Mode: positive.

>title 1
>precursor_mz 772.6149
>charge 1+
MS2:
[83.086, 8] = C6H11+;[85.101, 62] = C6H13+;[87.044, 13] = C4H7O2+;[87.081, 4] = C5H11O+;[89.060, 100] = C4H9O2+
[97.101, 13] = C7H13+;[99.117, 8] = C7H15+;[111.117, 9] = C8H15+;[113.132, 6] = C8H17+;[117.091, 31] = C6H13O2+
[131.107, 4] = C7H15O2+;[133.086, 18] = C6H13O3+;[169.195, 5] = C12H25+;[175.133, 6] = C9H19O3+;[177.112, 8] = C8H17O4+
[221.139, 5] = C10H21O5+;[257.248, 8] = C16H33O2+;[301.274, 12] = C18H37O3+
[M+NH4]+ of C40H82O12; a weak lead is CCCCCCCCCCCCCCCCCCOCCOCCOCCOCCOCCOCCOCCOCCOCCOCCOCCO or something close to it. Observed at 7.9 min.

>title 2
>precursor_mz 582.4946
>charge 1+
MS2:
[83.086, 5] = C6H11+;[85.101, 33] = C6H13+;[87.044, 9] = C4H7O2+;[87.081, 2];[89.060, 100]
[97.101, 8] = C7H13+;[99.117, 3];[111.117, 4];[117.091, 5] = C6H13O2+;[131.107, 13] = C7H15O2+
[133.086, 2];[177.112, 6];[257.248, 5] = C16H33O2+;[285.279, 9] = C18H37O2+;[315.290, 5] = C19H39O3+
[M+NH4]+ of C31H64O8; a weak lead is CCCCCCCCCCCCCCOCC(C)OCC(C)OCC(C)OCCOCCOCCOCCO or something close to it. Observed at 8.0 min.

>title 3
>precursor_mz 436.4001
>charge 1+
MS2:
[85.101, 100] = C6H13+;[89.060, 8];[95.939, 4];[97.102, 4] = C7H13+;[99.117, 13] = C7H15+
[112.089, 4];[113.133, 7] = C8H17+;[117.091, 21] = C6H13O2+;[169.196, 5] = C12H25+;[172.790, 4]
[227.237, 13] = C15H31O+;[285.279, 14];[419.374, 13] = C24H51O5+ loss of NH3
[M+NH4]+ of C24H50O5; a weak lead is 2-[2-[2-(2-hexadecoxyethoxy)ethoxy]ethoxy]ethanol, CCCCCCCCCCCCCCCCOCCOCCOCCOCCO or something close to it. Observed at 8.0 min.
Candidates for C24H50O5 [M+NH4]+, with the chance of each: 2-[2-[2-(2-hexadecoxyethoxy)ethoxy]ethoxy]ethanol, CCCCCCCCCCCCCCCCOCCOCCOCCOCCO (43%); CCCCCCCCCCCCOCC(C)OCC(C)OCC(C)OCC(C)O (8%); CCCCCCCCCCCCCCCOCC(C)OCCOCCOCCO (in silico) (3%); something else (46%)

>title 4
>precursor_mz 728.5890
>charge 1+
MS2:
[83.086, 5] = C6H11+;[85.101, 39] = C6H13+;[87.044, 10] = C4H7O2+;[87.081, 3];[89.060, 100]
[97.101, 9] = C7H13+;[99.117, 4] = C7H15+;[111.117, 5] = C8H15+;[117.091, 11] = C6H13O2+;[129.091, 2]
[131.107, 9] = C7H15O2+;[133.086, 6];[161.117, 2];[175.133, 3];[177.112, 10]
[257.248, 16] = C16H33O2+;[285.279, 5] = C18H37O2+;[301.275, 3]
[M+NH4]+ of C38H78O11; a weak lead is CCCCCCCCCCCCOCC(C)OCC(C)OCC(C)OCC(C)OCC(C)OCC(C)OCCOCCOCCOCCO or something close to it. Likely class: Organooxygen compounds. Observed at 8.0 min.

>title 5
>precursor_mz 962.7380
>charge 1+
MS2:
[83.086, 11] = C6H11+;[85.101, 44] = C6H13+;[87.044, 22] = C4H7O2+;[89.060, 100] = C4H9O2+;[97.101, 11] = C7H13+
[99.117, 5] = C7H15+;[111.117, 6] = C8H15+;[113.060, 3];[117.091, 33] = C6H13O2+;[125.133, 3]
[129.091, 5] = C7H13O2+;[131.070, 3];[131.107, 3];[133.086, 28] = C6H13O3+;[161.117, 5] = C8H17O3+
[177.112, 13] = C8H17O4+;[285.279, 8] = C18H37O2+;[329.306, 5] = C20H41O3+
C49H104NO16+; most likely C49H100O16 as [M+NH4]+. No structure assigned. Observed at 8.0 min.

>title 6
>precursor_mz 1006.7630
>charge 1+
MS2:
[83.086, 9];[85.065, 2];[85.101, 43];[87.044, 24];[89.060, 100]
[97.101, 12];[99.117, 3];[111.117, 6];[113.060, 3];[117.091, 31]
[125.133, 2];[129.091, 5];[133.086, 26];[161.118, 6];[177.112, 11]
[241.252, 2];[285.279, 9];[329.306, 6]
Small ions: 161.118 C8H17O3+, 133.086 C6H13O3+, 117.091 C6H13O2+, 111.117 C8H15+, 97.101 C7H13+, 89.060 C4H9O2+, 87.044 C4H7O2+, 85.101 C6H13+, 83.086 C6H11+. Observed at 8.0 min.

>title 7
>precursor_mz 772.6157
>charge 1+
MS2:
[83.086, 10] = C6H11+;[85.101, 52] = C6H13+;[87.044, 15] = C4H7O2+;[87.081, 3];[89.060, 100] = C4H9O2+
[97.101, 14] = C7H13+;[99.117, 6] = C7H15+;[111.117, 9] = C8H15+;[113.133, 4] = C8H17+;[117.091, 28] = C6H13O2+
[131.107, 5] = C7H15O2+;[133.086, 21] = C6H13O3+;[161.117, 3];[177.112, 12] = C8H17O4+;[221.139, 4]
[241.254, 4];[285.279, 10] = C18H37O2+;[329.306, 8] = C20H41O3+
[M+NH4]+ of C40H82O12; a weak lead is CCCCCCCCCCCCCCCCCCOCCOCCOCCOCCOCCOCCOCCOCCOCCOCCOCCO or something close to it. Observed at 8.0 min.

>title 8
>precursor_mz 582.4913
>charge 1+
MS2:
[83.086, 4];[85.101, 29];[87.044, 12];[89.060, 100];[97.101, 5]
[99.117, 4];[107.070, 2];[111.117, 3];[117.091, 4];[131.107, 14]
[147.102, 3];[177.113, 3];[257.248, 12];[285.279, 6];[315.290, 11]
Small ions: 131.107 C7H15O2+, 97.101 C7H13+, 89.060 C4H9O2+, 87.044 C4H7O2+, 85.101 C6H13+. Observed at 8.1 min.

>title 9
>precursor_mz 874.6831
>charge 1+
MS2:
[83.086, 8] = C6H11+;[85.101, 46] = C6H13+;[87.044, 17] = C4H7O2+;[89.060, 100] = C4H9O2+;[97.101, 11] = C7H13+
[99.117, 4] = C7H15+;[111.117, 7] = C8H15+;[113.133, 3];[117.091, 30] = C6H13O2+;[129.091, 3]
[131.107, 4] = C7H15O2+;[133.086, 21] = C6H13O3+;[161.117, 5] = C8H17O3+;[175.133, 5] = C9H19O3+;[177.112, 11] = C8H17O4+
[257.248, 6] = C16H33O2+;[285.279, 8] = C18H37O2+;[329.305, 5] = C20H41O3+
C45H96NO14+; most likely C45H92O14 as [M+NH4]+. No structure assigned. Observed at 8.1 min.

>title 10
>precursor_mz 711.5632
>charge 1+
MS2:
[83.086, 9] = C6H11+;[85.101, 55] = C6H13+;[87.044, 19] = C4H7O2+;[87.080, 4] = C5H11O+;[89.060, 100]
[97.101, 16] = C7H13+;[99.117, 6] = C7H15+;[107.070, 3];[111.117, 7] = C8H15+;[117.091, 20] = C6H13O2+
[129.092, 3];[131.107, 7] = C7H15O2+;[133.086, 14];[161.117, 4];[177.112, 15]
[197.225, 3];[285.280, 4];[329.305, 3]
C38H79O11+; most likely C38H78O11 as [M+H]+. No structure assigned. Observed at 8.1 min.
Candidates for C38H78O11 [M+H]+, with the chance of each: CCCCCCCCCCCCOCCOCCOCCOCCOCCOCCOCCOCCOCCOCCOCCCCCC (15%); CCCCCCCCCCCCOCC(C)OCC(C)OCC(C)OCC(C)OCC(C)OCC(C)OCCOCCOCCOCCO (15%); CCCCCCCCCCCCCCCCCCOCCOCCOCCOCCOCCOCCOCCOCCOCCOCCO (10%); something else (60%)

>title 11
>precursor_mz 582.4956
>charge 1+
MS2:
[83.086, 4];[85.101, 29] = C6H13+;[87.044, 10] = C4H7O2+;[87.081, 3];[89.060, 100]
[97.101, 8] = C7H13+;[99.117, 3];[111.117, 4];[117.091, 4] = C6H13O2+;[129.091, 2]
[131.107, 15] = C7H15O2+;[147.102, 2];[177.113, 3];[257.248, 9] = C16H33O2+;[285.280, 10] = C18H37O2+
[315.290, 9] = C19H39O3+
[M+NH4]+ of C31H64O8; a weak lead is CCCCCCCCCCCCCCOCC(C)OCC(C)OCC(C)OCCOCCOCCOCCO or something close to it. Observed at 8.1 min.

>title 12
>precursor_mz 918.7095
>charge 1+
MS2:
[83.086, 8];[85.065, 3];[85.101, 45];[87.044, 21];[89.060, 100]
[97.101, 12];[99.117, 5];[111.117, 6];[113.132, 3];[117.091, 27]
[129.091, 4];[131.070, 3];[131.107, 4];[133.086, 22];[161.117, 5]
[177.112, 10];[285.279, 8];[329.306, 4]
Small ions: 133.086 C6H13O3+, 117.091 C6H13O2+, 111.117 C8H15+, 97.101 C7H13+, 89.060 C4H9O2+, 87.044 C4H7O2+, 85.101 C6H13+, 83.086 C6H11+. Observed at 8.1 min.

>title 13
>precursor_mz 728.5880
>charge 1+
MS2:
[83.086, 8] = C6H11+;[85.101, 40] = C6H13+;[87.044, 12] = C4H7O2+;[87.081, 3];[89.060, 100]
[97.101, 10] = C7H13+;[99.117, 5] = C7H15+;[111.117, 6] = C8H15+;[113.133, 3];[117.091, 17] = C6H13O2+
[131.107, 9] = C7H15O2+;[133.086, 11];[161.118, 3];[177.112, 11];[241.254, 3]
[257.248, 12] = C16H33O2+;[285.279, 14] = C18H37O2+;[329.304, 5]
[M+NH4]+ of C38H78O11; a weak lead is CCCCCCCCCCCCOCC(C)OCC(C)OCC(C)OCC(C)OCC(C)OCC(C)OCCOCCOCCOCCO or something close to it. Likely class: Organooxygen compounds. Observed at 8.1 min.

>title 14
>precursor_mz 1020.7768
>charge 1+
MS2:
[83.086, 4] = C6H11+;[85.101, 43] = C6H13+;[87.044, 19] = C4H7O2+;[89.060, 100] = C4H9O2+;[97.101, 9] = C7H13+
[99.117, 7] = C7H15+;[111.117, 5] = C8H15+;[113.133, 4];[117.091, 32] = C6H13O2+;[131.107, 3]
[133.086, 22] = C6H13O3+;[161.117, 5] = C8H17O3+;[169.196, 4];[175.133, 4];[177.112, 11] = C8H17O4+
[213.221, 4] = C14H29O+;[257.248, 10] = C16H33O2+;[301.274, 7] = C18H37O3+
C52H110NO17+; most likely C52H106O17 as [M+NH4]+. No structure assigned. Observed at 8.1 min.

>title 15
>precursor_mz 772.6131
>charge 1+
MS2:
[83.086, 7] = C6H11+;[85.101, 49] = C6H13+;[87.044, 17] = C4H7O2+;[89.060, 100] = C4H9O2+;[97.101, 16] = C7H13+
[99.117, 5] = C7H15+;[111.117, 9] = C8H15+;[117.091, 28] = C6H13O2+;[125.132, 5] = C9H17+;[131.071, 5] = C6H11O3+
[131.106, 6] = C7H15O2+;[133.086, 22] = C6H13O3+;[161.118, 5] = C8H17O3+;[177.111, 12] = C8H17O4+;[285.280, 10] = C18H37O2+
[329.306, 6] = C20H41O3+;[376.796, 3];[447.343, 4]
[M+NH4]+ of C40H82O12; a weak lead is CCCCCCCCCCCCCCCCCCOCCOCCOCCOCCOCCOCCOCCOCCOCCOCCOCCO or something close to it. Observed at 8.1 min.

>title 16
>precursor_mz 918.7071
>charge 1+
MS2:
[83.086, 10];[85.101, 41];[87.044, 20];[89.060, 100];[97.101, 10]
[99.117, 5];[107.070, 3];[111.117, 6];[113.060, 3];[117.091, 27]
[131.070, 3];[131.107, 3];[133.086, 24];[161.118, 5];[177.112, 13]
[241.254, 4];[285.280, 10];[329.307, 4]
Small ions: 161.118 C8H17O3+, 133.086 C6H13O3+, 117.091 C6H13O2+, 111.117 C8H15+, 97.101 C7H13+, 89.060 C4H9O2+, 87.044 C4H7O2+, 85.101 C6H13+, 83.086 C6H11+. Observed at 8.1 min.

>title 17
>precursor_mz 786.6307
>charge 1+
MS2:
[83.086, 4];[85.101, 35] = C6H13+;[87.044, 8] = C4H7O2+;[87.081, 3];[89.060, 100]
[97.101, 6] = C7H13+;[99.117, 4] = C7H15+;[111.117, 4] = C8H15+;[113.133, 3];[117.091, 10] = C6H13O2+
[131.107, 12] = C7H15O2+;[133.086, 4];[169.195, 3];[175.133, 3];[177.112, 10]
[235.154, 2];[257.248, 23] = C16H33O2+;[301.274, 3]
[M+NH4]+ of C41H84O12; a weak lead is CCCCCCCCCCCCCCOCC(C)OCC(C)OCC(C)OCC(C)OCC(C)OCCOCCOCCOCCOCCOCCO or something close to it. Likely class: Organooxygen compounds. Observed at 8.1 min.
Candidates for C41H84O12 [M+NH4]+, with the chance of each: CCCCCCCCCCCCCCOCC(C)OCC(C)OCC(C)OCC(C)OCC(C)OCCOCCOCCOCCOCCOCCO (12%); something else (88%)

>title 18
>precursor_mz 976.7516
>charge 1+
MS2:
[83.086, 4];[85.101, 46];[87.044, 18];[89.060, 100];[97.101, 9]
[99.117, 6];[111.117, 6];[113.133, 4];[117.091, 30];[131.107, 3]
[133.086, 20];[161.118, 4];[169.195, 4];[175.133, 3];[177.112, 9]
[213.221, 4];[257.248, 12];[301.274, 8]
Small ions: 133.086 C6H13O3+, 117.091 C6H13O2+, 111.117 C8H15+, 99.117 C7H15+, 97.101 C7H13+, 89.060 C4H9O2+, 87.044 C4H7O2+, 85.101 C6H13+. Observed at 8.1 min.

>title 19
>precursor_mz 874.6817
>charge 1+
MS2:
[83.086, 12] = C6H11+;[85.101, 47] = C6H13+;[87.044, 15] = C4H7O2+;[89.060, 100] = C4H9O2+;[97.101, 13] = C7H13+
[99.117, 6] = C7H15+;[111.117, 8] = C8H15+;[117.091, 29] = C6H13O2+;[129.091, 4];[131.107, 4] = C7H15O2+
[133.086, 24] = C6H13O3+;[161.117, 5] = C8H17O3+;[177.112, 10] = C8H17O4+;[257.248, 4];[285.278, 11] = C18H37O2+
[329.305, 6] = C20H41O3+;[537.927, 3];[874.683, 4] = C45H96NO14+ (precursor)
C45H96NO14+; most likely C45H92O14 as [M+NH4]+. No structure assigned. Observed at 8.2 min.
Candidates for C45H92O14 [M+NH4]+, with the chance of each: CCCCCCCCCCCCCCOCCOCCOCCOCC(C)OCC(C)OCC(C)OCC(C)OCC(C)OCCOCCOCCOCCOCCO (in silico) (9%); CCCCCCCCCCCCCCOCCOCCOCC(C)OCC(C)OCC(C)OCC(C)OCC(C)OCCOCCOCCOCCOCCOCCO (in silico) (3%); something else (88%)

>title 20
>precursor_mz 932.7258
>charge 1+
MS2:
[83.086, 5] = C6H11+;[85.101, 44] = C6H13+;[87.044, 15] = C4H7O2+;[89.060, 100] = C4H9O2+;[97.101, 9] = C7H13+
[99.117, 6] = C7H15+;[111.117, 5] = C8H15+;[113.133, 3];[117.091, 23] = C6H13O2+;[131.107, 5] = C7H15O2+
[133.086, 14] = C6H13O3+;[161.117, 4];[169.195, 4];[175.133, 4];[177.112, 10] = C8H17O4+
[213.221, 3];[257.248, 13] = C16H33O2+;[301.274, 6] = C18H37O3+
C48H102NO15+; most likely C48H98O15 as [M+NH4]+. No structure assigned. Observed at 8.2 min.

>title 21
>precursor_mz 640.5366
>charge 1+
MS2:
[83.086, 6] = C6H11+;[85.101, 39] = C6H13+;[87.044, 9] = C4H7O2+;[87.081, 3];[89.060, 100]
[97.101, 8] = C7H13+;[99.117, 4] = C7H15+;[111.116, 5] = C8H15+;[117.091, 8] = C6H13O2+;[131.107, 11] = C7H15O2+
[133.086, 2];[175.133, 2];[177.112, 8];[257.248, 2];[285.279, 22] = C18H37O2+
[329.305, 4] = C20H41O3+
C34H74NO9+; most likely C34H70O9 as [M+NH4]+. No structure assigned. Observed at 8.2 min.
Candidates for C34H70O9 [M+NH4]+, with the chance of each: CCCCCCCCCCCCOCC(C)OCC(C)OCC(C)OCC(C)OCC(C)OCC(C)OCCOCCO (10%); something else (90%)

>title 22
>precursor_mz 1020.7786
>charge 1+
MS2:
[83.086, 10] = C6H11+;[85.101, 44] = C6H13+;[87.044, 19] = C4H7O2+;[89.060, 100] = C4H9O2+;[97.101, 13] = C7H13+
[99.117, 3];[111.117, 7] = C8H15+;[113.133, 3];[117.091, 31] = C6H13O2+;[131.071, 3]
[131.107, 4];[133.086, 23] = C6H13O3+;[161.117, 5] = C8H17O3+;[177.112, 11] = C8H17O4+;[221.139, 3]
[241.254, 3];[285.279, 8] = C18H37O2+;[329.307, 4]
C52H110NO17+; most likely C52H106O17 as [M+NH4]+. No structure assigned. Observed at 8.2 min.

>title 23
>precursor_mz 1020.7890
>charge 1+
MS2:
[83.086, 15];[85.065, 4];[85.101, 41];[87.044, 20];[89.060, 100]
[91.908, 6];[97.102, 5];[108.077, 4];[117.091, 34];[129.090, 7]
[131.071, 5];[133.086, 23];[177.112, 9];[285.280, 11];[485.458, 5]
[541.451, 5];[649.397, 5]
Small ions: 133.086 C6H13O3+, 117.091 C6H13O2+, 97.102 C7H13+, 89.060 C4H9O2+, 87.044 C4H7O2+, 85.101 C6H13+, 83.086 C6H11+. Observed at 8.2 min.

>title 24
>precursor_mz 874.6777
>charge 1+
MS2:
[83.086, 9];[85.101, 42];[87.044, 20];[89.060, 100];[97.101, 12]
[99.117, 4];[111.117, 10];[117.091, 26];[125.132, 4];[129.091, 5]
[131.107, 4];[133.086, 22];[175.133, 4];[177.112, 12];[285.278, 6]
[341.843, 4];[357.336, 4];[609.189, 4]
Small ions: 133.086 C6H13O3+, 117.091 C6H13O2+, 111.117 C8H15+, 97.101 C7H13+, 89.060 C4H9O2+, 87.044 C4H7O2+, 85.101 C6H13+, 83.086 C6H11+. Observed at 8.2 min.

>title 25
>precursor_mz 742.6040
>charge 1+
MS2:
[83.086, 16] = C6H11+;[85.101, 70] = C6H13+;[87.044, 13] = C4H7O2+;[87.081, 6] = C5H11O+;[89.060, 100]
[97.101, 21] = C7H13+;[99.117, 8] = C7H15+;[111.117, 12] = C8H15+;[117.091, 32] = C6H13O2+;[125.132, 5] = C9H17+
[131.107, 8] = C7H15O2+;[133.086, 22];[175.133, 8] = C9H19O3+;[177.112, 8];[221.139, 5]
[241.253, 6] = C16H33O+;[285.279, 12] = C18H37O2+;[329.305, 19] = C20H41O3+
C39H84NO11+; most likely C39H80O11 as [M+NH4]+. No structure assigned. Observed at 8.3 min.

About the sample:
Study organism: Homo sapiens
Acquired on: Q Exactive
Preparation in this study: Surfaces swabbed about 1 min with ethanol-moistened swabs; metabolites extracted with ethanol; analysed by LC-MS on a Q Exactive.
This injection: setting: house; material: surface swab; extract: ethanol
Project: Homechem LCMS data
MassIVE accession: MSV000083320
